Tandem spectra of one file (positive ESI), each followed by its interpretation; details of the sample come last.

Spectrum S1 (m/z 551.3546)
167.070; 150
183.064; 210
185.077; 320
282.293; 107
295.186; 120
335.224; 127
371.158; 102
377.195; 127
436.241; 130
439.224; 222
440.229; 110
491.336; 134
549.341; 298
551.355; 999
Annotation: Ion formula probably C29H52NaO8+. A better scan would help confirm this. Elutes at 570 s.

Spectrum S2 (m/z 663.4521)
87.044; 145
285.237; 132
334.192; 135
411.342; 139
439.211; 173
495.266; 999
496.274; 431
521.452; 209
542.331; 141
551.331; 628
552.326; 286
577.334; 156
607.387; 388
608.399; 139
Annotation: Tentatively Tris(2,4-di-tert-butylphenyl)phosphate, CC(C)(C)c1ccc(OP(=O)(Oc2ccc(C(C)(C)C)cc2C(C)(C)C)Oc2ccc(C(C)(C)C)cc2C(C)(C)C)c(C(C)(C)C)c1 or a related isomer (C42H63O4P, [M+H]+). Class: Organic phosphoric acids and derivatives. Elutes at 493 s.
Ranked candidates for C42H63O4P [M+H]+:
Tris(2,4-di-tert-butylphenyl)phosphate, CC(C)(C)c1ccc(OP(=O)(Oc2ccc(C(C)(C)C)cc2C(C)(C)C)Oc2ccc(C(C)(C)C)cc2C(C)(C)C)c(C(C)(C)C)c1 0.43
tris(2,6-ditert-butylphenyl) phosphate, CC(C)(C)c1cccc(C(C)(C)C)c1OP(=O)(Oc1c(C(C)(C)C)cccc1C(C)(C)C)Oc1c(C(C)(C)C)cccc1C(C)(C)C 0.06
other 0.51

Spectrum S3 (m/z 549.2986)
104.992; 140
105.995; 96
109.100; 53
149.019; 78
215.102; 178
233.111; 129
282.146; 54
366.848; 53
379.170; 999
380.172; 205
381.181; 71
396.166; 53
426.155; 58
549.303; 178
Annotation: Candidate ion formulas, none certain: C29H45N2O6S+ 0.10. Elutes at 446 s.

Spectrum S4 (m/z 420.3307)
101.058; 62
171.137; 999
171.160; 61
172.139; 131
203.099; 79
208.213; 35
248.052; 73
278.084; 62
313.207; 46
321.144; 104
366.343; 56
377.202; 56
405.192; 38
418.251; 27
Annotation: Tentatively Triethylene glycol bis(2-ethylhexanoate), CCCCC(CC)C(=O)OCCOCCOCCOC(=O)C(CC)CCCC or a related isomer (C22H42O6, [M+NH4]+). Elutes at 518 s.
Ranked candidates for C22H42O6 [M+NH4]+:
Triethylene glycol bis(2-ethylhexanoate), CCCCC(CC)C(=O)OCCOCCOCCOC(=O)C(CC)CCCC 0.33
2-[2-(2-octanoyloxyethoxy)ethoxy]ethyl octanoate, CCCCCCCC(=O)OCCOCCOCCOC(=O)CCCCCCC 0.04
CCCC(CCC)C(=O)OCCOCCOCCOC(=O)C(CCC)CCC (in silico) 0.03
other 0.60

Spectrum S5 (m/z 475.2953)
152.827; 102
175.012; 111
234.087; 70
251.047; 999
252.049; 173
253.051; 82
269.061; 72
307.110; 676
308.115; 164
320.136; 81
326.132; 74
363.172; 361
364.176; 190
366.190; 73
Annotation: Ion formula probably C28H44O4P+. A better scan would help confirm this. Elutes at 508 s.
Ranked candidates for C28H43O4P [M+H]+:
CC(C)(C)CC(C)(C)c1ccc(OP(=O)(O)Oc2ccc(C(C)(C)CC(C)(C)C)cc2)cc1 0.15
bis(4-tert-butylphenyl) 2-ethylhexyl phosphate, CCCCC(CC)COP(=O)(Oc1ccc(C(C)(C)C)cc1)Oc1ccc(C(C)(C)C)cc1 0.04
bis(4-octylphenyl) hydrogen phosphate, CCCCCCCCc1ccc(OP(=O)(O)Oc2ccc(CCCCCCCC)cc2)cc1 0.03
bis(2,4-ditert-butylphenyl) hydrogen phosphate, CC(C)(C)c1ccc(OP(=O)(O)Oc2ccc(C(C)(C)C)cc2C(C)(C)C)c(C(C)(C)C)c1 0.03
other 0.75

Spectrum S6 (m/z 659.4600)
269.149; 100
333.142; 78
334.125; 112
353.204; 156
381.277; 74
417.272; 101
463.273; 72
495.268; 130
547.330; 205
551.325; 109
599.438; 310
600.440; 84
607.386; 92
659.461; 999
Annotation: Ion formula probably C36H64N2NaO7+. This spectrum alone may not be enough to confirm it. Elutes at 587 s.

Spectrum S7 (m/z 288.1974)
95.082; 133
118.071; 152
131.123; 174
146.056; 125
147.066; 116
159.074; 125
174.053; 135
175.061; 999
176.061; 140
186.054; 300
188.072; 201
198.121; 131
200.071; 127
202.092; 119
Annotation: Ion formula C18H26NO2+; adduct and structure open. A better scan would help confirm this. Much of the strong signal is not assigned to this ion. Elutes at 529 s.

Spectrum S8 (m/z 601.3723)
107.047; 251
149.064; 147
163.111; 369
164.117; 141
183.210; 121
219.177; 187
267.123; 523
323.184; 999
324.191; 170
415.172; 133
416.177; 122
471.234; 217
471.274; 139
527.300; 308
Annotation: C35H53O8+; most likely C35H52O8 as [M+H]+. No structure assigned. Class: Benzene and substituted derivatives. Elutes at 513 s.
Ranked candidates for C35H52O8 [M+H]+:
CC(C)(C)c1cc(CCC(=O)OCC(CO)(CO)COC(=O)CCc2cc(C(C)(C)C)c(O)c(C(C)(C)C)c2)ccc1O (in silico) 0.12
other 0.88

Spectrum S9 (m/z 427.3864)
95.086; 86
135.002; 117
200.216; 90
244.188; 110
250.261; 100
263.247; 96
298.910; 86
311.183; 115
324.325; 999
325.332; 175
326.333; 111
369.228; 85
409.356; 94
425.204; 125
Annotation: C25H51N2O3+; most likely C25H50N2O3 as [M+H]+. No structure assigned. Class: Carboxylic acids and derivatives. Elutes at 444 s.
Ranked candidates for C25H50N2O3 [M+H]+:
carboxymethyl-dimethyl-[3-(octadecanoylamino)propyl]azanium, CCCCCCCCCCCCCCCCCC(=O)NCCC[N+](C)(C)CC(=O)[O-] 0.38
CC(C)CCCCCCCCCCCCCCC(=O)NCCC[N+](C)(C)CC(=O)[O-] 0.06
other 0.56

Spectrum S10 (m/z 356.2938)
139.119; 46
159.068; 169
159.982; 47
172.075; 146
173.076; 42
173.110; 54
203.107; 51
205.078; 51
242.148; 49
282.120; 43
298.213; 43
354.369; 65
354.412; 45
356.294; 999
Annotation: Ion formula C24H38NO+; adduct and structure open. A better scan would help confirm this. Elutes at 526 s.

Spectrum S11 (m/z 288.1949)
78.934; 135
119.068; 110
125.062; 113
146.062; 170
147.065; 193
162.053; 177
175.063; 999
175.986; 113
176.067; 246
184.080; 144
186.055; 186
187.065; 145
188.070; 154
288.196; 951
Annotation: Ion formula C18H26NO2+; adduct and structure open. Elutes at 561 s.

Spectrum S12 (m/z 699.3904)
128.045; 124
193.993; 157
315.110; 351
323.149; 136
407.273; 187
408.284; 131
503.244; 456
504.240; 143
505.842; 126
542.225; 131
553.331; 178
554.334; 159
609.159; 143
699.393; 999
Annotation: Candidate ion formulas, none certain: C42H50F3N4O2+ 0.36. Mass differences fit C6H10O4 to 553.331. Elutes at 437 s.

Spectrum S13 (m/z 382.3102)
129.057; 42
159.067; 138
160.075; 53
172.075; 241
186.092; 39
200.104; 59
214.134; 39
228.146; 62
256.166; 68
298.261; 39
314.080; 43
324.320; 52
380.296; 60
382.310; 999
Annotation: Ion formula C26H40NO+; adduct and structure open. Elutes at 527 s.

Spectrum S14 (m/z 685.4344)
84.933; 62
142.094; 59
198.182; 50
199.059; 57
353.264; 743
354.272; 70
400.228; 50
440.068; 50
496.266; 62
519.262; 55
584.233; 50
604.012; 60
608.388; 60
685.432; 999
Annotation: Ion formula C42H63NaO4P+; adduct and structure open. Another ion of the same compound would help confirm this. Elutes at 509 s.

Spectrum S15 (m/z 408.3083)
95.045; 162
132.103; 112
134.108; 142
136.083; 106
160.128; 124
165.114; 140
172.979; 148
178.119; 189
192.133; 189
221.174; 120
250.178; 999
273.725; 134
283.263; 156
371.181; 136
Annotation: Candidate ion formulas, none certain: C24H42NO4+ 0.10. Elutes at 539 s.

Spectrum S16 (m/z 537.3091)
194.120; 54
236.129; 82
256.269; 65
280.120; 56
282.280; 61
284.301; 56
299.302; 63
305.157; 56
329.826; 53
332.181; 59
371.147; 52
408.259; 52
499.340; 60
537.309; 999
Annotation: Ion formula probably C33H42N2NaO3+. Another ion of the same compound would help confirm this. Elutes at 577 s.

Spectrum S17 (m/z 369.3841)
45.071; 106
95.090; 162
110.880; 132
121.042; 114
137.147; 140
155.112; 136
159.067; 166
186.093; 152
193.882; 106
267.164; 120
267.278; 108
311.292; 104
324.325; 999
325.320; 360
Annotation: Ion formula probably C23H49N2O+. Elutes at 478 s.
Ranked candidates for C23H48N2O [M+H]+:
Stearamidopropyl dimethylamine, CCCCCCCCCCCCCCCCCC(=O)NCCCN(C)C 0.24
N-[3-(dimethylamino)propyl]-16-methylheptadecanamide, CC(C)CCCCCCCCCCCCCCC(=O)NCCCN(C)C 0.18
N-[1-(dimethylamino)propan-2-yl]octadecanamide, CCCCCCCCCCCCCCCCCC(=O)NC(C)CN(C)C 0.04
other 0.54

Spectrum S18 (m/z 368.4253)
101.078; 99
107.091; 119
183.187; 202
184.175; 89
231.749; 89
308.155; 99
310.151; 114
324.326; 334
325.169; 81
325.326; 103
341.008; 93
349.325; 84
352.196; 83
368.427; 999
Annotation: Ion formula probably C25H54N+. A better scan would help confirm this. Elutes at 569 s.

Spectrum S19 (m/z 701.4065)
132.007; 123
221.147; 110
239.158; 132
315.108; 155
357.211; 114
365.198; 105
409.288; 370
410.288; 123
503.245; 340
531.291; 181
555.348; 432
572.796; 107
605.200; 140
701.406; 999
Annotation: Tentatively CCCCCCCCCC(CC(=O)O)OC(=O)CC(CCCCCCC)OC1OC(C)C(O)C(O)C1OC1OC(C)C(O)C(O)C1O or a related isomer (C34H62O13, [M+Na]+). Class: Fatty Acyls. A better scan would help confirm this. Elutes at 453 s.
Ranked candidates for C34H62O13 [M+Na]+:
CCCCCCCCCC(CC(=O)O)OC(=O)CC(CCCCCCC)OC1OC(C)C(O)C(O)C1OC1OC(C)C(O)C(O)C1O 0.34
other 0.66

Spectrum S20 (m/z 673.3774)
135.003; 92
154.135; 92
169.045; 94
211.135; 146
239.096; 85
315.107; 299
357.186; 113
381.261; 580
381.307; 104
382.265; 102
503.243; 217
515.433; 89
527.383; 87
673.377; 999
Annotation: C32H58NaO13+; most likely C32H58O13 as [M+Na]+. No structure assigned. Elutes at 414 s.

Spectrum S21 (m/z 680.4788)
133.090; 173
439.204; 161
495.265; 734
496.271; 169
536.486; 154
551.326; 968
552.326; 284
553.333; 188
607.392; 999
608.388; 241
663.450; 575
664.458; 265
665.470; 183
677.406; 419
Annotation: Ion formula probably C42H67NO4P+. Class: Organic phosphoric acids and derivatives. Elutes at 570 s.

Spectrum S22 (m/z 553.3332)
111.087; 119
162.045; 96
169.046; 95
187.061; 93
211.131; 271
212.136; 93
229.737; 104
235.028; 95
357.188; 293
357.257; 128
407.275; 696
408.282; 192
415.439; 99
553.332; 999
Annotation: C28H50NaO9+; most likely C28H50O9 as [M+Na]+. No structure assigned. Class: Fatty Acyls. A better scan would help confirm this. Elutes at 469 s.
Ranked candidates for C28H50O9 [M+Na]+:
CCCCCCC=CCC(CC(=O)OC(CCCCCCC)CC(=O)O)OC1OC(C)C(O)C(O)C1O 0.11
CCCCCCCC=CC(CC(=O)O)OC(=O)CC(CCCCCCC)OC1OC(C)C(O)C(O)C1O (in silico) 0.10
other 0.79

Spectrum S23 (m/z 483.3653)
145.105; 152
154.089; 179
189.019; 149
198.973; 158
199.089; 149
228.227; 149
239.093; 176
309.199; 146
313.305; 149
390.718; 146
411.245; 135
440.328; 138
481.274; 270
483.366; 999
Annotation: Ion formula probably C26H52NaO6+. Another ion of the same compound would help confirm this. Much of the strong signal is not assigned to this ion. Elutes at 582 s.

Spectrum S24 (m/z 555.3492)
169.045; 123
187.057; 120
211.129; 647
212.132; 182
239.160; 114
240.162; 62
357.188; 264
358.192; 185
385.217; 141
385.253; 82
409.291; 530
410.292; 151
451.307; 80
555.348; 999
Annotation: Tentatively CCCCCCCCCC(CC(=O)O)OC(=O)CC(CCCCCCC)OC1OC(C)C(O)C(O)C1O or a related isomer (C28H52O9, [M+Na]+). Class: Fatty Acyls. Elutes at 489 s.
Ranked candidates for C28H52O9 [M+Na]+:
CCCCCCCCCC(CC(=O)O)OC(=O)CC(CCCCCCC)OC1OC(C)C(O)C(O)C1O 0.40
CCCCCCCCCC(CC(=O)OC(CCCCCCC)CC(=O)O)OC1OC(C)C(O)C(O)C1O 0.15
other 0.45

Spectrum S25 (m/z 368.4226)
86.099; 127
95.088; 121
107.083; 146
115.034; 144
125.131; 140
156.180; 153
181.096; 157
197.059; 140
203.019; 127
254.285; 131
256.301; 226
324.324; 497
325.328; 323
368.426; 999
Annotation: Ion formula probably C25H54N+. A better scan would help confirm this. Much of the strong signal is not assigned to this ion. Elutes at 495 s.

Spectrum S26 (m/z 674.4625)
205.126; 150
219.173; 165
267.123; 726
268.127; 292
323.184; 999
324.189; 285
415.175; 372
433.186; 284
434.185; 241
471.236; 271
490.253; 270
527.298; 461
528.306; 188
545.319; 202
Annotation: Likely CC(C)(C)c1cc(CCC(=O)OCC(CO)(CO)COC(=O)CCc2cc(C(C)(C)C)c(O)c(C(C)(C)C)c2)cc(C(C)(C)C)c1O (C39H60O8, [M+NH4]+). Elutes at 513 s.
Ranked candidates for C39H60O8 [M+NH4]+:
CC(C)(C)c1cc(CCC(=O)OCC(CO)(CO)COC(=O)CCc2cc(C(C)(C)C)c(O)c(C(C)(C)C)c2)cc(C(C)(C)C)c1O 0.75
other 0.25

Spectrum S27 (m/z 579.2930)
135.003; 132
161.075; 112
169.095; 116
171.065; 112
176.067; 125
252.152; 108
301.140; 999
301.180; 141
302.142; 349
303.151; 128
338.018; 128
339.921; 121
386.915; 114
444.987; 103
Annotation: C32H44NaO8+; most likely C16H22O4 as [2M+Na]+. No structure assigned. Another ion of the same compound would help confirm this. Elutes at 443 s.

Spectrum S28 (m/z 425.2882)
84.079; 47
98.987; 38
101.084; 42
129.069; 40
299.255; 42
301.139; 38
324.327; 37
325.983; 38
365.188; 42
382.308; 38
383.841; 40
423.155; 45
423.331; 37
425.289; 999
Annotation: Ion formula probably C22H42NaO6+. Another ion of the same compound would help confirm this. Elutes at 516 s.

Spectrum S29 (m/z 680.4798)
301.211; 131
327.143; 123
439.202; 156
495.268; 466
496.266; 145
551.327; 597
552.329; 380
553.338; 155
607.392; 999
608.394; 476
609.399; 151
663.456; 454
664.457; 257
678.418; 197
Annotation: Likely Tris(2,4-di-tert-butylphenyl)phosphate, CC(C)(C)c1ccc(OP(=O)(Oc2ccc(C(C)(C)C)cc2C(C)(C)C)Oc2ccc(C(C)(C)C)cc2C(C)(C)C)c(C(C)(C)C)c1 or a close isomer (C42H63O4P, [M+NH4]+). Class: Organic phosphoric acids and derivatives. Elutes at 538 s.
Ranked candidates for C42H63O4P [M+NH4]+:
Tris(2,4-di-tert-butylphenyl)phosphate, CC(C)(C)c1ccc(OP(=O)(Oc2ccc(C(C)(C)C)cc2C(C)(C)C)Oc2ccc(C(C)(C)C)cc2C(C)(C)C)c(C(C)(C)C)c1 0.37
other 0.63

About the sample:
Sample origin: Pseudomonas aeruginosa
Instrument: maXis
Preparation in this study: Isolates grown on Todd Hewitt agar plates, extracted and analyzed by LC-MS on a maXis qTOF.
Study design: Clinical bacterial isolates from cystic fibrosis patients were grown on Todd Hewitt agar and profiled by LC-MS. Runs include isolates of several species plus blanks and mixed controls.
Medium: Todd Hewitt agar
Material: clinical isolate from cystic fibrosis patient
Dataset: CF Strains Todd Hewitt Agar
Accession: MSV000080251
